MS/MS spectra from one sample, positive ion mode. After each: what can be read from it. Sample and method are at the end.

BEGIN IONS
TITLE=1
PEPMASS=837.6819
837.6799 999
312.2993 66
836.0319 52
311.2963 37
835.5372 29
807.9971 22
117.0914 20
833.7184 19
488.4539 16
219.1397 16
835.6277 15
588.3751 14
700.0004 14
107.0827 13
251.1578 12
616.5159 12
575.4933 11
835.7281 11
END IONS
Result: Unassigned. tR 12.0 min.

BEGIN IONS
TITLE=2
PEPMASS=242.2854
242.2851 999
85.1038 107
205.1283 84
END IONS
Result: Ion formula C16H36N+; adduct and structure open. This scan alone may not settle the call. tR 12.1 min.

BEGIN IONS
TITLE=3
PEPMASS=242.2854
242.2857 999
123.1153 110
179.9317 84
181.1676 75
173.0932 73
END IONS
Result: Ion formula probably C16H36N+. tR 12.2 min.

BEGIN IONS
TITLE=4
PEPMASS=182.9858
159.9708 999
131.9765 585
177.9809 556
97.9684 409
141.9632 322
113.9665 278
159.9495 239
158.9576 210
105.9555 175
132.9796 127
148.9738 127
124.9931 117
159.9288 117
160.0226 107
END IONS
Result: Reads as inorganic or metal-containing ion. tR 12.6 min.

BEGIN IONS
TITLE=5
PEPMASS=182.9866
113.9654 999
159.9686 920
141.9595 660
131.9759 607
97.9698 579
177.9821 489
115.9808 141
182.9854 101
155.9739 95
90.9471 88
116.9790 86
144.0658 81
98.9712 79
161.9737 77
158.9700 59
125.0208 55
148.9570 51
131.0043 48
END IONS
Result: Reads as inorganic or metal-containing ion. tR 12.8 min.

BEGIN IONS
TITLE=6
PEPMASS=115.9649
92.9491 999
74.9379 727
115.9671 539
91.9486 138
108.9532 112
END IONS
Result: Reads as inorganic or metal-containing ion. tR 12.8 min.

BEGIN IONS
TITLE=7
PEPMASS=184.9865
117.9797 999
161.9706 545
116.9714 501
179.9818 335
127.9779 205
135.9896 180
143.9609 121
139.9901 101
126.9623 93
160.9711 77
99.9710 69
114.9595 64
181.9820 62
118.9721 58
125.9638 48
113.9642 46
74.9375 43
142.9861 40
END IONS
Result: Reads as inorganic or metal-containing ion. tR 12.8 min.

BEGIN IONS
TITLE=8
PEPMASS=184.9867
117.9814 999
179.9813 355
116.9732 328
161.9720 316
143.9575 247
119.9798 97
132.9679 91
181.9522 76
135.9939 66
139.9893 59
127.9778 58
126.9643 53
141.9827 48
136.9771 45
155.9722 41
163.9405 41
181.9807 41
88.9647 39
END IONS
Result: Reads as inorganic or metal-containing ion. tR 12.8 min.

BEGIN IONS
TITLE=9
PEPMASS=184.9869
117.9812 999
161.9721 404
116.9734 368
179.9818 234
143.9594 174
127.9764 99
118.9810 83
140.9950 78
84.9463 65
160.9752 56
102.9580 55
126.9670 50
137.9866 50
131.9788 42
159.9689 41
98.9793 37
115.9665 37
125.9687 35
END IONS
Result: Reads as inorganic or metal-containing ion. tR 12.8 min.

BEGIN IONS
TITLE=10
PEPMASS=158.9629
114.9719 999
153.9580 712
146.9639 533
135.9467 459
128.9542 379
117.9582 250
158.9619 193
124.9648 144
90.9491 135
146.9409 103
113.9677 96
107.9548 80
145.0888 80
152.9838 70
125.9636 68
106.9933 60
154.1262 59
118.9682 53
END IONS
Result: Reads as inorganic or metal-containing ion. tR 12.9 min.

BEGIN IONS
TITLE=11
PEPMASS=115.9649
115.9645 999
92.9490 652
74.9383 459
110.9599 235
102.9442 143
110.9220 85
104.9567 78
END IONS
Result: Reads as inorganic or metal-containing ion. tR 12.9 min.

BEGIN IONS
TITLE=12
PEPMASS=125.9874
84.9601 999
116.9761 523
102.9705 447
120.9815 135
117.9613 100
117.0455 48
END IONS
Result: Reads as inorganic or metal-containing ion. tR 12.9 min.

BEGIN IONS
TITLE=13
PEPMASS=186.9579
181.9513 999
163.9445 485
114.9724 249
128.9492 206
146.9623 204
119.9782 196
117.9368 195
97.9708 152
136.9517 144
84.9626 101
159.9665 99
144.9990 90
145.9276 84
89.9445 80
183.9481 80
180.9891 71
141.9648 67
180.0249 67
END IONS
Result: Reads as inorganic or metal-containing ion. tR 12.9 min.

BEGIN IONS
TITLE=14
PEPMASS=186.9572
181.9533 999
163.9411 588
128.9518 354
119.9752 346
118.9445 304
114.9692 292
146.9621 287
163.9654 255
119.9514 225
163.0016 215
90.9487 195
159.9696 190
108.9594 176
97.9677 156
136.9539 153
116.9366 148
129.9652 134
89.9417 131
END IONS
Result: Reads as inorganic or metal-containing ion. tR 12.9 min.

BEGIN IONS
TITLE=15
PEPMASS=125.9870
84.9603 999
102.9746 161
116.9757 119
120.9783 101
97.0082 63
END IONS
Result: Reads as inorganic or metal-containing ion. tR 13.0 min.

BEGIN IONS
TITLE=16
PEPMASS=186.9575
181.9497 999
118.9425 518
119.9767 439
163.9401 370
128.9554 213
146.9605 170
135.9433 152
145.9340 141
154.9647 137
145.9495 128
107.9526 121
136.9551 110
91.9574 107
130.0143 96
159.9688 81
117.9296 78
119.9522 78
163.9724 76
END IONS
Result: Reads as inorganic or metal-containing ion. tR 13.0 min.

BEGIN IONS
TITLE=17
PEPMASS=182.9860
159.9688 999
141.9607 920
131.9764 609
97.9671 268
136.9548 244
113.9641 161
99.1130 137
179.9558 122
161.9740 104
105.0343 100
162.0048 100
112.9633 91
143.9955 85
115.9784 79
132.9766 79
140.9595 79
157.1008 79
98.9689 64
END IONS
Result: Reads as inorganic or metal-containing ion. tR 13.0 min.

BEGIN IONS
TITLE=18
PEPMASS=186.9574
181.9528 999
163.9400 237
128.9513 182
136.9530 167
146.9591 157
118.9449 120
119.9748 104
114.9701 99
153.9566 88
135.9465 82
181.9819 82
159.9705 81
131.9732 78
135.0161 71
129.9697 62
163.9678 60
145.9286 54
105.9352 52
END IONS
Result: Reads as inorganic or metal-containing ion. tR 13.0 min.

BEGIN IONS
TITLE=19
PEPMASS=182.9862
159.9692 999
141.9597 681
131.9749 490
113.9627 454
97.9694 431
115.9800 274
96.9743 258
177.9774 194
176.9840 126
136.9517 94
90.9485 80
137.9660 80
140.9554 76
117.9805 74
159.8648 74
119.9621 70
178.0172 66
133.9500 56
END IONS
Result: Reads as inorganic or metal-containing ion. tR 13.0 min.

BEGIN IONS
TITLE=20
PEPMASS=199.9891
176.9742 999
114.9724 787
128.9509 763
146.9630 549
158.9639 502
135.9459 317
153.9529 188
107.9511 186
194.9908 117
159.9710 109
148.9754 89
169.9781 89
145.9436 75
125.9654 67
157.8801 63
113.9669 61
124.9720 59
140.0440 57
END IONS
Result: Reads as inorganic or metal-containing ion. tR 13.0 min.

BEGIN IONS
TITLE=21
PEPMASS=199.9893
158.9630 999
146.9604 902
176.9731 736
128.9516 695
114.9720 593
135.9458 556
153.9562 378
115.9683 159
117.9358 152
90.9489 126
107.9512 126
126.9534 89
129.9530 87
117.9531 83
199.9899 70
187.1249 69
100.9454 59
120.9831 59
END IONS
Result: Reads as inorganic or metal-containing ion. tR 13.0 min.

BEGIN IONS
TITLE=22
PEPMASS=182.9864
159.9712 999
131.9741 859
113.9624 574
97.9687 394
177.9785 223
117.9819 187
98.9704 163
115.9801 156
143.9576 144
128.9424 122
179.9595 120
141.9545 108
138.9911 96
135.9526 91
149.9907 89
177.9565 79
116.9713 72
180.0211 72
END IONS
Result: Reads as inorganic or metal-containing ion. tR 13.0 min.

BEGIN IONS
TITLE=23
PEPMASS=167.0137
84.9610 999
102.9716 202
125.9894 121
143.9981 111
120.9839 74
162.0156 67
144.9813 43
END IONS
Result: Reads as inorganic or metal-containing ion. tR 13.0 min.

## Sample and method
Organism or sample type: Homo sapiens
Instrument: maXis
Preparation in this study: Fecal swabs extracted in 90% ethanol with sonication, dried and resuspended; reverse-phase C18 UHPLC with water/acetonitrile and 0.1% formic acid, Bruker Impact HD qTOF, data-dependent MS/MS.
Material: feces (swab extract)
Extract: 90% ethanol
Dataset: AMG 500 09202016
